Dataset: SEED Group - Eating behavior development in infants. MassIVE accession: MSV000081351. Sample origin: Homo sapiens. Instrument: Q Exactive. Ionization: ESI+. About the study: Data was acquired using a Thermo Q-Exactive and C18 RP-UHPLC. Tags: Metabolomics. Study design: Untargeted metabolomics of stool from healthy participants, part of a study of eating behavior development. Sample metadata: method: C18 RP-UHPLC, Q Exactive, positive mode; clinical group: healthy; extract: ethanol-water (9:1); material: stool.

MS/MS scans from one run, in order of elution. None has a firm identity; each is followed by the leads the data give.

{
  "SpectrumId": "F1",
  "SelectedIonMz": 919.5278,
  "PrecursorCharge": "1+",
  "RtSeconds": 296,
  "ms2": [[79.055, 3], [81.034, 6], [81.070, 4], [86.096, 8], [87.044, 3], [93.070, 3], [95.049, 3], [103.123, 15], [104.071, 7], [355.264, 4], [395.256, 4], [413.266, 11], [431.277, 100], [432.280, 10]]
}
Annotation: By mass alone: 104.071 C4H10NO2+, 103.123 C5H15N2+, 86.096 C5H12N+, 81.034 C5H5O+. No formula scored well. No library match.

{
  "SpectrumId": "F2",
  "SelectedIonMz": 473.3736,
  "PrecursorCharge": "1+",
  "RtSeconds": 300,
  "ms2": [[69.070, 1, "C5H9+"], [81.070, 2, "C6H9+"], [84.081, 3, "C5H10N+"], [85.029, 1, "C4H5O2+"], [86.097, 10, "C5H12N+"], [93.070, 1, "C7H9+"], [95.086, 2, "C7H11+"], [105.070, 2, "C8H9+"], [107.086, 2, "C8H11+"], [109.101, 2, "C8H13+"], [120.081, 2, "C8H10N+"], [121.101, 1, "C9H13+"], [133.102, 1], [159.117, 1, "C12H15+"], [165.091, 3, "C10H13O2+"], [191.107, 1, "C12H15O2+"], [205.123, 2, "C13H17O2+"], [370.274, 3, "C24H36NO2+"], [388.285, 4, "C24H38NO3+"], [455.367, 2], [456.348, 4, "C29H46NO3+"], [473.376, 100, "C29H49N2O3+ precursor"]]
}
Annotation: Best ion formula, uncertain: C29H49N2O3+. Confidence 0.78.

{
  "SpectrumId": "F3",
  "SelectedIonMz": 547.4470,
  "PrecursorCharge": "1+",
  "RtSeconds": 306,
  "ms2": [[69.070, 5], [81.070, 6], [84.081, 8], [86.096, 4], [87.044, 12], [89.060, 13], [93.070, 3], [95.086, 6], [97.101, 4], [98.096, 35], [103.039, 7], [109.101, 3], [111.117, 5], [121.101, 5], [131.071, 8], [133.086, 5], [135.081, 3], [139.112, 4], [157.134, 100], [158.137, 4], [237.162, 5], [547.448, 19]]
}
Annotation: Tentative formulas, best first: C33H59N2O4+ (93% of fragment height). Top candidate: [M+H]+ of C33H58N2O4. Assuming C33H59N2O4+: fragment formulas: 157.134 C8H17N2O+, 139.112 C9H15O+, 131.071 C6H11O3+, 121.101 C9H13+, 111.117 C8H15+, 103.039 C4H7O3+, 98.096 C6H12N+, 97.101 C7H13+, 95.086 C7H11+, 87.044 C4H7O2+, 84.081 C5H10N+, 81.070 C6H9+, 69.070 C5H9+. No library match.

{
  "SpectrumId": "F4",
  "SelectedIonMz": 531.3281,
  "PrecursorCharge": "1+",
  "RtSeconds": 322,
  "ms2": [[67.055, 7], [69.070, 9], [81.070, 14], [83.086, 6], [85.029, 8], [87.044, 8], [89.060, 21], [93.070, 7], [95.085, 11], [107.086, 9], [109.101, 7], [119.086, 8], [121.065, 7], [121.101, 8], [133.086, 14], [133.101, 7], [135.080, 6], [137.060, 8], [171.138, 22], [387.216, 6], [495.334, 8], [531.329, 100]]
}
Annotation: By mass alone: 171.138 C10H19O2+, 135.080 C9H11O+, 121.101 C9H13+, 121.065 C8H9O+, 119.086 C9H11+, 109.101 C8H13+, 107.086 C8H11+, 95.085 C7H11+, 93.070 C7H9+, 89.060 C4H9O2+, 87.044 C4H7O2+, 85.029 C4H5O2+, 83.086 C6H11+, 81.070 C6H9+, 69.070 C5H9+, 67.055 C5H7+. Possible markers: 89.060 (polyethylene glycol unit). Tentative formulas, best first: C26H47N2O9+ (95% of fragment height). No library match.

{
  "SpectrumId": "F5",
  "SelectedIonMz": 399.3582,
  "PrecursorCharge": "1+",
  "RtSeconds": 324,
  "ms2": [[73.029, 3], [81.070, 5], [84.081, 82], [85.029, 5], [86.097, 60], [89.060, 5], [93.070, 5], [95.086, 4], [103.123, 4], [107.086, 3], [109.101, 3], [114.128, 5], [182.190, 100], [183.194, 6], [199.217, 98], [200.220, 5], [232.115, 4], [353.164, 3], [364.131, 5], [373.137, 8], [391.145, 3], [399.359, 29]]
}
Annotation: Tentative formulas, best first: C23H47N2O3+ (81% of fragment height). Top candidate: [M+H]+ of C23H46N2O3. Assuming C23H47N2O3+: assigned ions: 199.217 C12H27N2+, 182.190 C12H24N+, 114.128 C7H16N+, 103.123 C5H15N2+, 93.070 C7H9+, 86.097 C5H12N+, 85.029 C4H5O2+, 84.081 C5H10N+, 81.070 C6H9+. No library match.

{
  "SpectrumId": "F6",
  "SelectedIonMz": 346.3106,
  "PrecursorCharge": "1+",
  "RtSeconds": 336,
  "ms2": [[58.066, 20, "C3H8N+"], [60.081, 4, "C3H10N+"], [69.070, 3, "C5H9+"], [79.054, 3, "C6H7+"], [81.070, 4, "C6H9+"], [85.029, 34], [86.032, 10], [86.097, 3, "C5H12N+"], [91.054, 43, "C7H7+"], [93.070, 10, "C7H9+"], [95.085, 4, "C7H11+"], [107.086, 12, "C8H11+"], [109.101, 3, "C8H13+"], [121.101, 7, "C9H13+"], [123.117, 3, "C9H15+"], [135.117, 2, "C10H15+"], [149.133, 35, "C11H17+"], [150.136, 3], [254.248, 26, "C16H32NO+"], [255.211, 3], [286.210, 2], [346.311, 100, "C23H40NO+ precursor"]]
}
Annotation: Best ion formula, uncertain: C23H40NO+. Confidence 0.86.

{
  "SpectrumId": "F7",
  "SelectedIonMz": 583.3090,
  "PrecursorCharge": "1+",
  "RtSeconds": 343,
  "ms2": [[59.050, 45, "C3H7O+"], [67.055, 42, "C5H7+"], [81.070, 68, "C6H9+"], [89.060, 80, "C4H9O2+"], [91.054, 30, "C7H7+"], [93.070, 39, "C7H9+"], [95.086, 59, "C7H11+"], [105.070, 35, "C8H9+"], [107.085, 39, "C8H11+"], [109.101, 32, "C8H13+"], [119.086, 49, "C9H11+"], [121.101, 33, "C9H13+"], [131.086, 35, "C10H11+"], [133.086, 39], [133.101, 30], [142.939, 30], [145.101, 43, "C11H13+"], [159.117, 53, "C12H15+"], [197.154, 55, "C12H21O2+"], [201.164, 58, "C15H21+"], [523.284, 41], [583.308, 100, "C30H47O11+ precursor"]]
}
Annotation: Ion formula C30H47O11+; adduct and structure open. A better scan would help confirm this. Confidence 0.90.

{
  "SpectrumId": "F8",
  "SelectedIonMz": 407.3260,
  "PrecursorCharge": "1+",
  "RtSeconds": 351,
  "ms2": [[60.081, 3], [67.055, 3], [69.070, 3], [81.070, 5, "C6H9+"], [84.081, 100, "C5H10N+"], [85.029, 18, "C4H5O2+"], [86.097, 4], [91.054, 5, "C7H7+"], [93.070, 6, "C7H9+"], [95.086, 4, "C7H11+"], [105.070, 5, "C8H9+"], [107.085, 7, "C8H11+"], [119.085, 5, "C9H11+"], [121.101, 3], [130.086, 12, "C6H12NO2+"], [133.101, 3], [147.113, 6, "C6H15N2O2+"], [149.133, 11, "C11H17+"], [177.092, 3], [189.163, 5, "C14H21+"], [344.295, 7, "C23H38NO+"], [407.329, 10, "C24H43N2O3+ precursor"]]
}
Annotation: C24H43N2O3+; most likely C24H42N2O3 as [M+H]+. No structure assigned. Confidence 0.84.

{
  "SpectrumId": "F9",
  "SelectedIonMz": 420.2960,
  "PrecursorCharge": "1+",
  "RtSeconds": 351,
  "ms2": [[67.055, 23, "C5H7+"], [81.070, 52, "C6H9+"], [83.086, 17, "C6H11+"], [89.060, 28, "C4H9O2+"], [93.070, 25, "C7H9+"], [95.086, 68, "C7H11+"], [107.086, 30, "C8H11+"], [109.101, 46, "C8H13+"], [113.096, 25, "C7H13O+"], [121.101, 32, "C9H13+"], [123.117, 59, "C9H15+"], [133.086, 15], [135.117, 30, "C10H15+"], [141.127, 25, "C9H17O+"], [149.133, 42, "C11H17+"], [151.076, 69, "C9H11O2+"], [163.148, 22, "C12H19+"], [191.107, 32, "C12H15O2+"], [205.122, 25, "C13H17O2+"], [205.195, 47, "C15H25+"], [223.206, 24, "C15H27O+"], [341.267, 100]]
}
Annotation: C21H42NO7+; most likely C21H38O7 as [M+NH4]+. No structure assigned. Confidence 0.94.

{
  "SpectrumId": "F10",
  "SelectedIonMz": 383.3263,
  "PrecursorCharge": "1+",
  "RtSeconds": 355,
  "ms2": [[69.070, 11, "C5H9+"], [81.070, 14, "C6H9+"], [84.081, 85, "C5H10N+"], [85.029, 16, "C4H5O2+"], [86.096, 100, "C5H12N+"], [95.086, 11, "C7H11+"], [101.060, 8, "C5H9O2+"], [103.123, 14, "C5H15N2+"], [105.070, 7, "C8H9+"], [107.086, 10, "C8H11+"], [109.101, 9, "C8H13+"], [119.086, 9, "C9H11+"], [130.086, 12, "C6H12NO2+"], [133.101, 7], [145.101, 7, "C11H13+"], [147.116, 7], [159.117, 9, "C12H15+"], [211.148, 6], [213.164, 9], [320.294, 9, "C21H38NO+"], [337.253, 7], [366.337, 6]]
}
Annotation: C22H43N2O3+; most likely C22H42N2O3 as [M+H]+. No structure assigned. Class: Carboxylic acids and derivatives. Confidence 0.74.

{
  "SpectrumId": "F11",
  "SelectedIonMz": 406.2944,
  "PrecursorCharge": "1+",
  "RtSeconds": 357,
  "ms2": [[60.081, 19, "C3H10N+"], [67.055, 8, "C5H7+"], [69.070, 9, "C5H9+"], [71.049, 10, "C4H7O+"], [81.070, 12, "C6H9+"], [85.028, 92, "C4H5O2+"], [89.060, 8], [91.054, 17, "C7H7+"], [93.070, 15, "C7H9+"], [95.085, 13, "C7H11+"], [105.070, 16, "C8H9+"], [107.086, 12, "C8H11+"], [119.086, 20, "C9H11+"], [121.101, 7, "C9H13+"], [133.101, 14], [135.117, 8, "C10H15+"], [149.133, 13, "C11H17+"], [153.127, 8, "C10H17O+"], [189.164, 28, "C14H21+"], [217.195, 12, "C16H25+"], [401.167, 10], [406.295, 100, "C24H40NO4+ precursor"]]
}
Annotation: Tentatively the lipid CAR 17:4 (C24H39NO4, [M+H]+). Confidence 0.70.

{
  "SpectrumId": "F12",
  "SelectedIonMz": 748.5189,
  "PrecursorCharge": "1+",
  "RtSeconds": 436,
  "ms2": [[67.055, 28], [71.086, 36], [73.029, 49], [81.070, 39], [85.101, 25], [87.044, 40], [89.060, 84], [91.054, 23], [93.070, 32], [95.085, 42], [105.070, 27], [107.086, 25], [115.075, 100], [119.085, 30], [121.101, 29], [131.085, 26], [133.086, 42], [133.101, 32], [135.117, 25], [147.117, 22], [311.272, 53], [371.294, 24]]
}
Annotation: By mass alone: 147.117 C11H15+, 135.117 C10H15+, 131.085 C10H11+, 121.101 C9H13+, 119.085 C9H11+, 115.075 C6H11O2+, 107.086 C8H11+, 105.070 C8H9+, 95.085 C7H11+, 93.070 C7H9+, 91.054 C7H7+, 89.060 C4H9O2+, 87.044 C4H7O2+, 85.101 C6H13+, 81.070 C6H9+, 73.029 C3H5O2+, 71.086 C5H11+, 67.055 C5H7+. Possible markers: 91.054 (benzyl or tropylium), 89.060 (polyethylene glycol unit). Tentative formulas, best first: C39H74NO12+ (100% of fragment height). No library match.

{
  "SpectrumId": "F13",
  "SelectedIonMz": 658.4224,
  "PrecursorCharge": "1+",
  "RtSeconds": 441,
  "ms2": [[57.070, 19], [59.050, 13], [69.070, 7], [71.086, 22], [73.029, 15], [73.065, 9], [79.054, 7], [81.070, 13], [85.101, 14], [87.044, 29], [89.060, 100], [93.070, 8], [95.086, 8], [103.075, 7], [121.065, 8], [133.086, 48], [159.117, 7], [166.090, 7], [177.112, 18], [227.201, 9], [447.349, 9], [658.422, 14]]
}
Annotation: By mass alone: 159.117 C12H15+, 121.065 C8H9O+, 103.075 C5H11O2+, 95.086 C7H11+, 93.070 C7H9+, 89.060 C4H9O2+, 87.044 C4H7O2+, 85.101 C6H13+, 81.070 C6H9+, 79.054 C6H7+, 73.065 C4H9O+, 73.029 C3H5O2+, 71.086 C5H11+, 69.070 C5H9+, 59.050 C3H7O+, 57.070 C4H9+. Possible markers: 89.060 (polyethylene glycol unit). No formula scored well. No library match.

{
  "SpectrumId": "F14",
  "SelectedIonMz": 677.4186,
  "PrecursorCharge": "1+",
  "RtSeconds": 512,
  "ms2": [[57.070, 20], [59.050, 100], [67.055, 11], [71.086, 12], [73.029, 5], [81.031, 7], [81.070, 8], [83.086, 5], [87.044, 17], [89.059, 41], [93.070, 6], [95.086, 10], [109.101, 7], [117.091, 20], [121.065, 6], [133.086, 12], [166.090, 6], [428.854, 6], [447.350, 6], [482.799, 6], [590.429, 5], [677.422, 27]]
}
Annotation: By mass alone: 121.065 C8H9O+, 109.101 C8H13+, 95.086 C7H11+, 93.070 C7H9+, 89.059 C4H9O2+, 87.044 C4H7O2+, 83.086 C6H11+, 81.070 C6H9+, 73.029 C3H5O2+, 71.086 C5H11+, 67.055 C5H7+, 59.050 C3H7O+, 57.070 C4H9+. Possible markers: 89.059 (polyethylene glycol unit). No formula scored well. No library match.

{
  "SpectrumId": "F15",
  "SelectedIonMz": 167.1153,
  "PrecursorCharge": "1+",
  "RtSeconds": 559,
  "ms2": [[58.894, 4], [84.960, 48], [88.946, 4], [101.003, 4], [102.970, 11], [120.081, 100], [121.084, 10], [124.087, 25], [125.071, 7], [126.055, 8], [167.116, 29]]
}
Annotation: By mass alone: 124.087 C6H10N3+. No formula scored well. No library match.
